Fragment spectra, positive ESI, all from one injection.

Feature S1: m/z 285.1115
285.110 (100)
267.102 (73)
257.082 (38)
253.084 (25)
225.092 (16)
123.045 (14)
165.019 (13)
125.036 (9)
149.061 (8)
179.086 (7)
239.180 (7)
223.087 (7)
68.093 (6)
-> Mass differences fit H2O to 267.102, C2H4 to 257.082, C2H4O2 to 225.092. Low-mass fragments fit 123.045 C7H7O2+. Formula: undetermined. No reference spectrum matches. Observed at 2.5 min.

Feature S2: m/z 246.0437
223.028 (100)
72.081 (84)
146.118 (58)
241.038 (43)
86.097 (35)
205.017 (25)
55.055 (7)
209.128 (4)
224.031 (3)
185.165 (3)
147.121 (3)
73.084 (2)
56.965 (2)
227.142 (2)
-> Low-mass fragments fit 72.081 C4H10N+, 55.055 C4H7+. Formula: undetermined. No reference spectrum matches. Observed at 2.7 min.

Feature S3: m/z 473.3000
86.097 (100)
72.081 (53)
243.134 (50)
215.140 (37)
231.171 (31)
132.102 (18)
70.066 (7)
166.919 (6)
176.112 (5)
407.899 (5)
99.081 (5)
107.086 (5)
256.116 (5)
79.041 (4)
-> Low-mass fragments fit 86.097 C5H12N+, 72.081 C4H10N+, 70.066 C4H8N+. Possible markers: 86.097 (leucine or isoleucine immonium). Candidate ion formulas, none certain: C27H41N2O5+ 0.35. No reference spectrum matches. Observed at 3.0 min.

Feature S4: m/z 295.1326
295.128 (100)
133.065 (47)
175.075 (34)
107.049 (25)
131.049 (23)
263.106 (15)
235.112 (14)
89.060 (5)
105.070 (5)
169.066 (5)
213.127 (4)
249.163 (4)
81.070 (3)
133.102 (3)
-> Mass differences fit CH4O to 263.106, C2H4O2 to 235.112. Candidate ion formulas, none certain: C19H19O3+ 0.88. If C19H19O3+: peaks explained: 263.106 C18H15O2+, 235.112 C17H15O+, 213.127 C15H17O+, 175.075 C11H11O2+, 169.066 C12H9O+, 133.102 C10H13+, 133.065 C9H9O+, 131.049 C9H7O+, 107.049 C7H7O+, 105.070 C8H9+, 81.070 C6H9+. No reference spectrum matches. Observed at 3.0 min.

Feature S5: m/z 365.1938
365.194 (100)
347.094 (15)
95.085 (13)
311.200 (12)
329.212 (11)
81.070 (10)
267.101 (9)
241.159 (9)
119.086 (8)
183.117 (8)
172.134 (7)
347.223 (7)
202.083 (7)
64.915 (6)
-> Tentative composition C20H29O6+. This scan alone may not settle the call. Estimated probability 0.79. Observed at 3.2 min.
Peaks: 81.070 C6H9+; 95.085 C7H11+; 119.086 C9H11+; 183.117 C14H15+; 241.159 C17H21O+; 267.101 C17H15O3+ loss of C3H14O3; 365.194 C20H29O6+ (precursor)
Candidates for C20H28O6 [M+H]+, with the chance of each: CCC12CCC3C(C(=O)CC4(O)CCCCC34C(=O)O)C1(O)CCC2=O: 0.08; CC1COC2C1C13OC4OCCC45C(C(C)(C)C)CC(OC1=O)C35C2O: 0.04; CC1COC2CC34C5CC(C(C)(C)C)C36CCOC6OC4(C(=O)O5)C12O: 0.03; not listed: 0.85

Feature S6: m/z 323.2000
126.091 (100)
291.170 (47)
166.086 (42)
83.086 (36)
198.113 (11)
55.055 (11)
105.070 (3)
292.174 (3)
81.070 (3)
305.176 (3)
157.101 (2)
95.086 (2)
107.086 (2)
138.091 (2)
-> Low-mass fragments fit 83.086 C6H11+, 55.055 C4H7+. Formula: undetermined. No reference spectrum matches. Observed at 3.8 min.

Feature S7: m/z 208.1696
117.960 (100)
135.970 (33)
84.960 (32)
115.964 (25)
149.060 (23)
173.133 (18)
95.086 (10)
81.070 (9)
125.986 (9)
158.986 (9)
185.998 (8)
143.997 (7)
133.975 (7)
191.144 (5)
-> The ion is C13H22NO+. Another ion of the same compound would help confirm this. Some main peaks are unassigned, so the spectrum may be mixed. Observed at 8.2 min.

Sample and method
Organism or sample type: Rattus norvegicus
Instrument: Q Exactive
Preparation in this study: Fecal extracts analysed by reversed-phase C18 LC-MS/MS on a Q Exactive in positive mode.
Run details: treatment: prebiotic diet; setting: normal light-dark cycle; material: feces
Dataset: ONR Primary - Rat - fecal
